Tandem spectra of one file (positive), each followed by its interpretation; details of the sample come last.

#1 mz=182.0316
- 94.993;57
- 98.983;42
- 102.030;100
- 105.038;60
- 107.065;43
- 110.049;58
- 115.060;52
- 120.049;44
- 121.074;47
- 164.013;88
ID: No formula scored well. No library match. Retention time: 8.5 min.

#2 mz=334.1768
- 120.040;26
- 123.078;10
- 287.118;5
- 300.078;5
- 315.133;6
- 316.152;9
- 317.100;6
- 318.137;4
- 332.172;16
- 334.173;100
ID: No formula scored well. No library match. Retention time: 8.5 min.

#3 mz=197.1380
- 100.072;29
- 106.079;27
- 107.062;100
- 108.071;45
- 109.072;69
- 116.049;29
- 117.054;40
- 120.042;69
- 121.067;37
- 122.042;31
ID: No formula scored well. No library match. Retention time: 8.5 min.

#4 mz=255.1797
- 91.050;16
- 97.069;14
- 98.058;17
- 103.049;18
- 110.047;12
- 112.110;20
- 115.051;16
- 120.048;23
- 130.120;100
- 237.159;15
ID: Low-mass fragments fit 103.049 C3H7N2O2+. No formula scored well. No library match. Retention time: 8.5 min.

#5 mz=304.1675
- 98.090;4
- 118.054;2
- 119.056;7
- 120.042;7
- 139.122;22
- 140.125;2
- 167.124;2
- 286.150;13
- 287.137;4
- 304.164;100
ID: C16H22N3O3+; most likely C16H21N3O3 as [M+H]+. No structure assigned. Retention time: 8.6 min.

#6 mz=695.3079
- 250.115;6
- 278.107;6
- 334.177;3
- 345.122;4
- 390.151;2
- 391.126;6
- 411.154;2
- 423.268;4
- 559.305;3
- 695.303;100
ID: Tentative composition C36H48NaO12+. Retention time: 8.6 min.
Peak formulas, by exact mass: 391.126 = C16H23O11+; 695.303 = C36H48NaO12+ precursor

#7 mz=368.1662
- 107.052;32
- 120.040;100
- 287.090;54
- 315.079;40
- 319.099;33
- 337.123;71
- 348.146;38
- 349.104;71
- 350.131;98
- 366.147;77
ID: Neutral losses: CH5N to 337.123. No formula scored well. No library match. Retention time: 8.6 min.

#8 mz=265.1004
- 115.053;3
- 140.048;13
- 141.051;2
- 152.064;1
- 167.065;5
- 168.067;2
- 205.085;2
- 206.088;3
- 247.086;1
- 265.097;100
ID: C16H13N2O2+; most likely C16H12N2O2 as [M+H]+. No structure assigned. Retention time: 8.6 min.
Peak formulas, by exact mass: 140.048 = C10H6N+; 247.086 = C16H11N2O+ (H2O lost); 265.097 = C16H13N2O2+ precursor
Candidates for C16H12N2O2 [M+H]+, with the chance of each: Perlolyrine, OCc1ccc(-c2nccc3c2[nH]c2ccccc23)o1 0.23; OCc1ccc(-c2nccc3[nH]c4ccccc4c23)o1 0.07; none of these 0.70

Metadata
Sample origin: Bacillus velezensis
Instrument: micrOTOF-Q II
Preparation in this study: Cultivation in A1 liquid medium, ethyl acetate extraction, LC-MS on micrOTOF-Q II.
Medium: A1 liquid medium
Material: culture extract
Extract: ethyl acetate
Dataset: Dataset Creation from GNPS Molcular Networking - LOTE03
